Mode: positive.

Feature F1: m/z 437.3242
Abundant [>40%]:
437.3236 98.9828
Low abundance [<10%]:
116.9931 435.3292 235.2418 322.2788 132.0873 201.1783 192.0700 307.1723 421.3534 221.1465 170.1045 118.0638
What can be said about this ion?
Tentative composition C24H46NaO5+. This ion alone may not settle the call. It comes off at 464 s.

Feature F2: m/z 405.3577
Abundant [>40%]:
405.3555 [C23H49O5+ precursor] 195.1222 [C8H19O5+] 283.2630 89.0601 133.0864
Less abundant [10-40%]:
177.1111 113.1334 85.1022 107.0681 151.0924 90.0649
Low abundance [<10%]:
83.0848 [C6H11+] 127.1471 [C9H19+] 403.3392
Annotation?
Tentatively 2-[2-[2-(2-pentadecoxyethoxy)ethoxy]ethoxy]ethanol, CCCCCCCCCCCCCCCOCCOCCOCCOCCO or a related isomer (C23H48O5, [M+H]+). It comes off at 459 s.
Ranked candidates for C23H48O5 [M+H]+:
- 53% 2-[2-[2-(2-pentadecoxyethoxy)ethoxy]ethoxy]ethanol, CCCCCCCCCCCCCCCOCCOCCOCCOCCO
- 47% something else

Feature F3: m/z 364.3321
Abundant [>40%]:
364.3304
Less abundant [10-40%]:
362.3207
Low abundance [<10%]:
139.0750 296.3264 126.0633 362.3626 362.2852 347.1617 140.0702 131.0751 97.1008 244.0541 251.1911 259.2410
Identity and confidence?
Low-mass fragments fit 140.0702 C7H10NO2+, 97.1008 C7H13+. It comes off at 465 s.

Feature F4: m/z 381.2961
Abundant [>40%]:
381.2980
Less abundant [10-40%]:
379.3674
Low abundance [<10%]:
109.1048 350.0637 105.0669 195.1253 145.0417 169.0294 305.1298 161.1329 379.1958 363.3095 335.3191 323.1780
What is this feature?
The ion is C21H42NaO4+. This ion alone may not settle the call. It comes off at 466 s.

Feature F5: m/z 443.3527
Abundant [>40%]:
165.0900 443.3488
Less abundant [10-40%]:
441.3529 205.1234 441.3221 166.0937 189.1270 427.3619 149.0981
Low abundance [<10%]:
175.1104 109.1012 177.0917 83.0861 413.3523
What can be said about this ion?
The ion is C29H47O3+. It comes off at 466 s.

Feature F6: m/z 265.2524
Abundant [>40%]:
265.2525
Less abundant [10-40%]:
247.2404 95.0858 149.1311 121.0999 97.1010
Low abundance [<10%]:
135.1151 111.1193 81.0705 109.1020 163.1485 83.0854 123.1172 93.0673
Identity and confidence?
The ion is C18H33O+. A better scan would help confirm this. It comes off at 463 s.

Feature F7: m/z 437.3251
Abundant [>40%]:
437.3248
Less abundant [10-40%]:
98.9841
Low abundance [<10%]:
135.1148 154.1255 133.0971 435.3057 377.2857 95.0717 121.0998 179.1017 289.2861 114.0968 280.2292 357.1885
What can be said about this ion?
Tentative composition C24H46NaO5+. This ion alone may not settle the call. It comes off at 465 s.

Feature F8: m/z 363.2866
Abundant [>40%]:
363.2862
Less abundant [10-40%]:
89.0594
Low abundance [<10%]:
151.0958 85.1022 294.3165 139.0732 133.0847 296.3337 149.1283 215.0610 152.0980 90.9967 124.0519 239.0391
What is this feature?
The ion is C21H40NaO3+. This ion alone may not settle the call. It comes off at 462 s.

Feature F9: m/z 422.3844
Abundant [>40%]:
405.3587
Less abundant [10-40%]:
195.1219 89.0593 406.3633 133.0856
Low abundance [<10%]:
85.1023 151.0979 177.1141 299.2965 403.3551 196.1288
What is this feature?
The ion is C23H52NO5+. A better scan would help confirm this. It comes off at 460 s.

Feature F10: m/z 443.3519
Abundant [>40%]:
165.0903 [C10H13O2+]
Less abundant [10-40%]:
443.3510 [C29H47O3+ precursor] 441.3456 97.1007 [C7H13+] 164.0841 205.1234 345.2847 427.3484 95.0868 166.0926 261.2589
Low abundance [<10%]:
441.2679 123.1161 [C9H15+] 177.0892
Best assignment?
Ion C29H47O3+, likely [M+H]+ of C29H46O3; structure open. It comes off at 465 s.
Ranked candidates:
- 11% 13'-carboxy-alpha-tocopherol, Cc1c(C)c2c(c(C)c1O)CCC(C)(CCCC(C)CCCC(C)CCCC(C)C(=O)O)O2 as [M+H-H2O]+
- 7% CC(C)=CCCC(C)=CCCC(C)=CCCC(C)(O)CCc1c(C)c(O)c(C)c(C)c1O as [M+H]+
- 82% something else

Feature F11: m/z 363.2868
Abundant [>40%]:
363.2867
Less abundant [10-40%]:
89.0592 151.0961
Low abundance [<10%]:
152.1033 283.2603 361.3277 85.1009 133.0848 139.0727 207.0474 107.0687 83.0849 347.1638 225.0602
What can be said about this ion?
The ion is C21H40NaO3+. This ion alone may not settle the call. It comes off at 461 s.

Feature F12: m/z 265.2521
Abundant [>40%]:
265.2527 [C18H33O+ precursor]
Less abundant [10-40%]:
247.2408 [C18H31+] 83.0848 [C6H11+] 97.1004 [C7H13+] 81.0695 [C6H9+] 111.1175 [C8H15+]
Low abundance [<10%]:
135.1173 [C10H15+] 165.1629 [C12H21+] 248.2447 109.1037 83.0511 121.1036 125.0952 [C8H13O+] 107.0891
Identity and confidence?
The ion is C18H33O+. A better scan would help confirm this. It comes off at 464 s.

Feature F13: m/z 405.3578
Abundant [>40%]:
195.1219 [C8H19O5+] 405.3568 [C23H49O5+ precursor] 89.0598 133.0853
Less abundant [10-40%]:
283.2620 177.1128 85.1012 [C6H13+]
Low abundance [<10%]:
299.2902 196.1214 390.3361 113.1308 284.2661 97.1013 [C7H13+] 205.1214
Annotation?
Tentatively 2-[2-[2-(2-pentadecoxyethoxy)ethoxy]ethoxy]ethanol, CCCCCCCCCCCCCCCOCCOCCOCCOCCO or a related isomer (C23H48O5, [M+H]+). It comes off at 459 s.
Ranked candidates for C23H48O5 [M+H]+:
- 63% 2-[2-[2-(2-pentadecoxyethoxy)ethoxy]ethoxy]ethanol, CCCCCCCCCCCCCCCOCCOCCOCCOCCO
- 37% something else

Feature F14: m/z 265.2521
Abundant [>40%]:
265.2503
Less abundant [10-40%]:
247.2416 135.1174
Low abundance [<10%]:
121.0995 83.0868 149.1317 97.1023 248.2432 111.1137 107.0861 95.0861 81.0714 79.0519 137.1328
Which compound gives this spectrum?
Neutral losses: H2O to 247.2416. Low-mass fragments fit 149.1317 C11H17+, 137.1328 C10H17+, 95.0861 C7H11+. It comes off at 462 s.

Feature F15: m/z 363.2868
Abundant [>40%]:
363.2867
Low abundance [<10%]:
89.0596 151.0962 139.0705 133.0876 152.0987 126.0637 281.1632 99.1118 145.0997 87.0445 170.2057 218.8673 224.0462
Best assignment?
The ion is C21H40NaO3+. This ion alone may not settle the call. It comes off at 463 s.

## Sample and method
Species: Homo sapiens
Mass spectrometer: maXis
Study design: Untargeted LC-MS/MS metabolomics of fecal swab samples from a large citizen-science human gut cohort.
Clinical group: healthy
Material: feces
Extract: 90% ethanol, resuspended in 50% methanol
Dataset: AmericanGut3K dataset
MassIVE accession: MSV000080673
